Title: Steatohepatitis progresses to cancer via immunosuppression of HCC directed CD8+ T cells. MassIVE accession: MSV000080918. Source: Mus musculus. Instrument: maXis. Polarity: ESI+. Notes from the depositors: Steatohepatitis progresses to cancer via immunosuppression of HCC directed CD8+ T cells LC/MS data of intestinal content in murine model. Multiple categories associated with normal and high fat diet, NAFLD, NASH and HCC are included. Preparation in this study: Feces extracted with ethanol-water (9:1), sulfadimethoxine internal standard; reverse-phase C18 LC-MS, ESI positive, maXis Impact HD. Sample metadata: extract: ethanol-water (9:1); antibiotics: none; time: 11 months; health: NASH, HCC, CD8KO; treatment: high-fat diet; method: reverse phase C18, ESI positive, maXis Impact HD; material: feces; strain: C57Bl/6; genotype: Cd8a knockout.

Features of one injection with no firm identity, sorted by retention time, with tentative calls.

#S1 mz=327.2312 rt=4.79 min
93.069 11 C7H9+
95.086 28 C7H11+
97.100 12 C7H13+
116.072 15 C5H10NO2+
139.151 12
145.102 21 C11H13+
168.139 44 C10H18NO+
183.122 12
196.135 100 C11H18NO2+
197.136 14
200.116 11
245.238 12
247.248 14
263.235 17
271.159 15
285.286 16
311.294 37
327.229 40 C17H31N2O4+ (precursor)
-> C17H31N2O4+; most likely C17H30N2O4 as [M+H]+. No structure assigned. A better scan would help confirm this. Confidence 0.71.

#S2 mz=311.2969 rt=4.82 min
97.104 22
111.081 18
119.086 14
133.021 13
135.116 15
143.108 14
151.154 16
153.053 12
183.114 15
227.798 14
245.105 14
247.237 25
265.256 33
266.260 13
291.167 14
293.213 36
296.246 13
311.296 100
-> Tentative composition C20H39O2+. Much of the strong signal is not assigned to this ion.

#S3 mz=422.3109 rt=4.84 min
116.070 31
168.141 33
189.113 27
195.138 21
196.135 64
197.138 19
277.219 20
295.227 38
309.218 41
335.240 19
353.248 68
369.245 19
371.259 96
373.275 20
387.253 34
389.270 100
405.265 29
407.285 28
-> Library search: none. Tentative formulas, best first: C28H40NO2+, score 0.16. Low-mass fragments fit 168.141 C10H18NO+, 116.070 C5H10NO2+.

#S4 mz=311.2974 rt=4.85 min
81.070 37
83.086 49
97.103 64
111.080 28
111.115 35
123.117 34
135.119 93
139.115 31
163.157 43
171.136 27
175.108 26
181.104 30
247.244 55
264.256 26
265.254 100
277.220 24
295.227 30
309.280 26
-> C20H39O2+; most likely C20H38O2 as [M+H]+. No structure assigned.

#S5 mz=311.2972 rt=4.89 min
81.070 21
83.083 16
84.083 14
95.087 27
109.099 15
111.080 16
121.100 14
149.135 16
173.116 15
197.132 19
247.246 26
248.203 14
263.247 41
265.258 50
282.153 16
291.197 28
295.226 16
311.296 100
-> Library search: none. No confident formula. Low-mass fragments fit 95.087 C7H11+, 84.083 C5H10N+.

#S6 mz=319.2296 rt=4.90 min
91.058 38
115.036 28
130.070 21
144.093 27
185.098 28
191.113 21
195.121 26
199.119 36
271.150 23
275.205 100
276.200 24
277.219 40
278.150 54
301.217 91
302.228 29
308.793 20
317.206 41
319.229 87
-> Tentative composition C20H31O3+. Much of the strong signal is not assigned to this ion.

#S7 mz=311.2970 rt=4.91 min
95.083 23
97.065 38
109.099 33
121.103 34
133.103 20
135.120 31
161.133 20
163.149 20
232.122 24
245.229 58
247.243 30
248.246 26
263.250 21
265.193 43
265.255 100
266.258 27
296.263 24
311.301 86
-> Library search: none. No confident formula. Losses from the precursor: C2H6O to 265.255.

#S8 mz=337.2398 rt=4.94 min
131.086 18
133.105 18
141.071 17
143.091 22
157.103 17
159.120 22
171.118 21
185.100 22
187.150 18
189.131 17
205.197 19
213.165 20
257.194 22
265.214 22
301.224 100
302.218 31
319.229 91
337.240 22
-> C20H33O4+; most likely C20H32O4 as [M+H]+. No structure assigned.

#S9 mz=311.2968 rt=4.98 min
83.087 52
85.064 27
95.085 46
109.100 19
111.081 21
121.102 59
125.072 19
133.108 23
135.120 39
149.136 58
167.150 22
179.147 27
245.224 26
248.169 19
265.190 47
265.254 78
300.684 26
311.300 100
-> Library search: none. No confident formula. Losses from the precursor: C2H6O to 265.254. Low-mass fragments fit 83.087 C6H11+.

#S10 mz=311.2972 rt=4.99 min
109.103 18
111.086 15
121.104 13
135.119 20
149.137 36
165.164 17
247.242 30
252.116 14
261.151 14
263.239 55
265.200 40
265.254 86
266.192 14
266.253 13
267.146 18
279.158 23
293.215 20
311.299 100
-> Likely the lipid FA 18:1 ethyl ester (C20H38O2, [M+H]+).

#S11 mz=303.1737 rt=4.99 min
117.069 4 C9H9+
143.088 6 C11H11+
180.100 5
214.124 5 C14H16NO+ loss of C3H7NO2
215.121 9 C13H15N2O+ loss of C4H8O2
224.125 4
226.127 5
227.119 5 C14H15N2O+ loss of C3H8O2
231.146 4
243.151 62 C15H19N2O+ loss of C2H4O2
244.156 6
251.143 5 C13H19N2O3+ loss of C4H4
257.164 4 C16H21N2O+ loss of CH2O2
267.203 4
283.202 6
285.158 6 C17H21N2O2+ loss of H2O
301.215 5
303.171 100 C17H23N2O3+ (precursor)
-> Tentative composition C17H23N2O3+. Confidence 0.59.

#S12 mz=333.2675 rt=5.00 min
81.070 20 C6H9+
95.085 23 C7H11+
97.103 10 C7H13+
109.102 12 C8H13+
121.102 25 C9H13+
137.132 10 C10H17+
141.133 9
149.133 14 C11H17+
161.135 11
223.133 14
271.188 9
279.181 10
279.234 100 C18H31O2+ loss of 3 H2O
280.242 12
297.243 46 C18H33O3+ loss of 2 H2O
331.182 14
331.255 15
333.271 11
-> Tentative composition C18H37O5+. Confidence 0.51.

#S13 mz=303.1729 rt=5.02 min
123.118 4 C9H15+
148.078 5 C9H10NO+
180.104 5 C10H14NO2+
200.095 5
214.115 7
215.122 19
224.130 9 C12H18NO3+ loss of C5H5N
230.143 13
233.138 11
242.138 14
243.152 43 C15H19N2O+ loss of C2H4O2
244.155 8
251.142 13 C13H19N2O3+ loss of C4H4
260.150 12
271.136 4
273.127 7 C15H17N2O3+ loss of C2H6
288.154 5
303.171 100 C17H23N2O3+ (precursor)
-> C17H23N2O3+; most likely C17H22N2O3 as [M+H]+. No structure assigned. A better scan would help confirm this. Confidence 0.75.
Structure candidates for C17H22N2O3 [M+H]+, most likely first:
0.11 CCC1=C(CC)C(=Cc2[nH]cc(CCC(=O)O)c2C)NC1=O
0.09 CCC1=C(C)C(=O)NC1=Cc1[nH]c(C)c(CCC(=O)O)c1C
0.06 CCC1=C(C)C(=O)NC1=Cc1cc(C)c(CCCC(=O)O)[nH]1
0.03 CCC1=C(C)C(=O)NC1=Cc1[nH]c(C)c(CC(=O)OC)c1C
0.71 not listed

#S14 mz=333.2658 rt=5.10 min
81.071 7 C6H9+
95.088 8
123.119 14 C9H15+
139.081 6
153.093 6 C9H13O2+
169.109 7
195.147 7
197.147 8
243.213 9 C18H27+ loss of H10O5
261.217 6
279.233 100 C18H31O2+ loss of 3 H2O
280.237 26
297.187 6
297.246 38 C18H33O3+ loss of 2 H2O
298.250 7
315.188 10
317.216 9
331.172 8
-> C18H37O5+; most likely C18H36O5 as [M+H]+. No structure assigned. Confidence 0.82.
Structure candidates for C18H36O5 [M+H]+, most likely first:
0.11 Isophloionolic acid, O=C(O)CCCCCCCC(O)C(O)CCCCCCCCO
0.08 9,10,13-trihydroxystearic acid, CCCCCC(O)CCC(O)C(O)CCCCCCCC(=O)O
0.03 9,10,12-trihydroxyoctadecanoic acid, CCCCCCC(O)CC(O)C(O)CCCCCCCC(=O)O
0.78 not listed

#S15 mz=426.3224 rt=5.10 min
99.079 14 C6H11O+
133.101 14 C10H13+
147.115 12
159.121 13
213.164 15 C16H21+
215.145 14 C15H19O+
241.161 15
278.226 12
337.254 43 C24H33O+ loss of H11NO4
353.246 21
355.268 100 C24H35O2+ loss of H9NO3
356.267 14
371.264 15
373.276 93 C24H37O3+ loss of 2 H2O + NH3
389.275 24
391.291 21
407.279 13
426.320 77 C24H44NO5+ (precursor)
-> C24H44NO5+; most likely C24H40O5 as [M+NH4]+. No structure assigned. Class: Steroids and steroid derivatives. Confidence 0.75.
Structure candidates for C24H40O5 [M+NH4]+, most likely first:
0.26 Muricholic acid, CC(CCC(=O)O)C1CCC2C3C(O)C(O)C4CC(O)CCC4(C)C3CCC12C
0.04 1,3,12-Trihydroxycholan-24-oic acid, CC(CCC(=O)O)C1CCC2C3CCC4CC(O)CC(O)C4(C)C3CC(O)C12C
0.03 1beta,3alpha,7alpha-Trihydroxy-5beta-cholan-24-oic Acid, CC(CCC(=O)O)C1CCC2C3C(O)CC4CC(O)CC(O)C4(C)C3CCC12C
0.67 not listed

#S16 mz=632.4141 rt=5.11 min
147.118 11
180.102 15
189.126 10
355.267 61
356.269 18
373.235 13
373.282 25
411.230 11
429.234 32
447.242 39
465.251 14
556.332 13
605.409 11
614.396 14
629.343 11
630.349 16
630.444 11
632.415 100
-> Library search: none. No confident formula. Losses from the precursor: HCN to 605.409.

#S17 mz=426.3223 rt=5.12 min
133.103 9 C10H13+
137.101 9
159.117 13 C12H15+
193.120 9
196.133 11 C11H18NO2+
199.151 12 C15H19+
247.167 9
337.256 28 C24H33O+ loss of H11NO4
353.247 17
355.264 63 C24H35O2+ loss of H9NO3
356.267 15
371.261 22
373.275 100 C24H37O3+ loss of 2 H2O + NH3
374.281 27
389.268 19
391.281 16
424.282 13
426.320 56 C24H44NO5+ (precursor)
-> Tentatively cholic acid, CC(CCC(=O)O)C1CCC2C3C(O)CC4CC(O)CCC4(C)C3CC(O)C12C or a related isomer (C24H40O5, [M+NH4]+). Class: Steroids and steroid derivatives. Confidence 0.56.
Structure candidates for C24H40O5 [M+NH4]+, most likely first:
0.30 Muricholic acid, CC(CCC(=O)O)C1CCC2C3C(O)C(O)C4CC(O)CCC4(C)C3CCC12C
0.05 1beta,3alpha,7alpha-Trihydroxy-5beta-cholan-24-oic Acid, CC(CCC(=O)O)C1CCC2C3C(O)CC4CC(O)CC(O)C4(C)C3CCC12C
0.04 1,3,12-Trihydroxycholan-24-oic acid, CC(CCC(=O)O)C1CCC2C3CCC4CC(O)CC(O)C4(C)C3CC(O)C12C
0.03 cholic acid, CC(CCC(=O)O)C1CCC2C3C(O)CC4CC(O)CCC4(C)C3CC(O)C12C
0.03 avicholic acid, CC(CCC(=O)O)C1C(O)CC2C3C(O)CC4CC(O)CCC4(C)C3CCC21C
0.55 not listed

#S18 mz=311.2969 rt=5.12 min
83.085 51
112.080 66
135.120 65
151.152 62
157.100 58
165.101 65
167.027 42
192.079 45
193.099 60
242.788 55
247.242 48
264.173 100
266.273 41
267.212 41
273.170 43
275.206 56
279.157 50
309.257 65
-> Tentative composition C20H39O2+. A better scan would help confirm this.

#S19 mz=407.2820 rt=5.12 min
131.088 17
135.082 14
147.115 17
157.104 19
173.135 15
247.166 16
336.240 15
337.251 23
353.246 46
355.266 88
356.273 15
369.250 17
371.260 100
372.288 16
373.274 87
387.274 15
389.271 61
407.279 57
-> C24H39O5+; most likely C24H38O5 as [M+H]+. No structure assigned.

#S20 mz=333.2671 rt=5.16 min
134.111 14
149.099 10
151.110 13
159.116 11 C12H15+
183.121 11
187.151 13
191.148 14
195.140 16
209.135 10
227.142 21
243.217 12
261.223 19 C18H29O+ loss of H8O4
279.234 100 C18H31O2+ loss of 3 H2O
280.241 25
297.250 52
298.244 17
317.231 16 C17H33O5+ loss of CH4
333.265 12 C18H37O5+ (precursor)
-> Tentative composition C18H37O5+. Class: Fatty Acyls. Confidence 0.59.

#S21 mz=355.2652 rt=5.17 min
119.086 11 C9H11+
123.081 7 C8H11O+
145.103 9 C11H13+
147.120 8
159.118 15 C12H15+
161.134 10 C12H17+
183.119 9 C14H15+
185.135 9 C14H17+
199.149 8 C15H19+
225.166 13 C17H21+
235.150 9
245.157 24 C16H21O2+
253.163 13
271.173 26 C18H23O2+ loss of C6H12
297.184 14 C20H25O2+ loss of C4H10
335.237 21
353.249 68
355.264 100 C24H35O2+ (precursor)
-> Composition C24H35O2+; not identified further. Possibly formed in the source. Confidence 0.95.

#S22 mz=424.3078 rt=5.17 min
99.079 15 C6H11O+
125.097 16 C8H13O+
179.147 21
217.149 18
271.170 17
277.219 58 C18H29O2+
295.228 41 C18H31O3+
305.245 15
323.261 28 C20H35O3+
335.240 38 C24H31O+ loss of H11NO4
353.248 100 C24H33O2+ loss of H9NO3
354.252 32
355.263 20
371.259 77 C24H35O3+ loss of 2 H2O + NH3
373.276 17
389.269 72 C24H37O4+ loss of H2O + NH3
390.281 23
424.304 30 C24H42NO5+ (precursor)
-> [M+NH4]+ of C24H38O5; probably 7-Ketodeoxycholic acid, CC(CCC(=O)O)C1CCC2C3C(=O)CC4CC(O)CCC4(C)C3CC(O)C12C or a near isomer. Class: Steroids and steroid derivatives. Confidence 0.81.
Structure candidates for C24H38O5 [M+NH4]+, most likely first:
0.37 7-Ketodeoxycholic acid, CC(CCC(=O)O)C1CCC2C3C(=O)CC4CC(O)CCC4(C)C3CC(O)C12C
0.06 CC(CCC(=O)O)C1CCC2C3C(=O)C(O)C4CC(O)CCC4(C)C3CCC12C
0.05 3alpha,12beta-Dihydroxy-11-oxo-5beta-cholan-24-oic Acid, CC(CCC(=O)O)C1CCC2C3CCC4CC(O)CCC4(C)C3C(=O)C(O)C12C
0.03 CC(CCC(=O)O)C1CCC2C3C(=O)CC4CC(O)CCC4(C)C3C(O)CC12C
0.49 not listed

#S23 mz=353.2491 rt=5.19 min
135.119 11 C10H15+
145.100 13
155.087 10 C12H11+
159.117 13 C12H15+
185.133 17 C14H17+
209.135 17 C16H17+
227.147 11 C16H19O+
227.184 11
245.157 29 C16H21O2+
271.172 27 C18H23O2+ loss of C6H10
272.173 13
297.181 14
317.215 12
317.226 12 C24H29+ loss of 2 H2O
335.237 13 C24H31O+ loss of H2O
337.254 12
351.218 17
353.247 100 C24H33O2+ (precursor)
-> Tentative composition C24H33O2+. Possibly formed in the source. Confidence 0.83.

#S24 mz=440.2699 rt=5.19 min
81.071 29 C6H9+
99.080 20 C6H11O+
123.081 19 C8H11O+
133.101 24 C10H13+
147.114 18
151.117 31
161.134 32 C12H17+
179.145 29 C12H19O+
189.112 19 C9H17O4+
217.148 18
277.217 82 C18H29O2+
295.231 62 C18H31O3+
296.230 25
305.246 47
307.266 78
323.259 100
405.232 72 C20H37O6S+ loss of H2O + NH3
438.265 28
-> Tentative composition C20H42NO7S+. This ion alone may not settle the call. Confidence 0.52.

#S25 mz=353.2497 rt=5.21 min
145.104 15 C11H13+
159.118 9 C12H15+
161.134 8 C12H17+
183.117 13 C14H15+
199.148 10 C15H19+
209.134 16 C16H17+
210.144 9
227.145 11 C16H19O+
235.154 15
245.157 45 C16H21O2+
246.159 11
253.161 19 C18H21O+
271.172 30 C18H23O2+ loss of C6H10
285.192 11
317.221 19
319.241 10
335.234 22
353.248 100 C24H33O2+ (precursor)
-> Tentative composition C24H33O2+. Possibly formed in the source. Confidence 0.74.
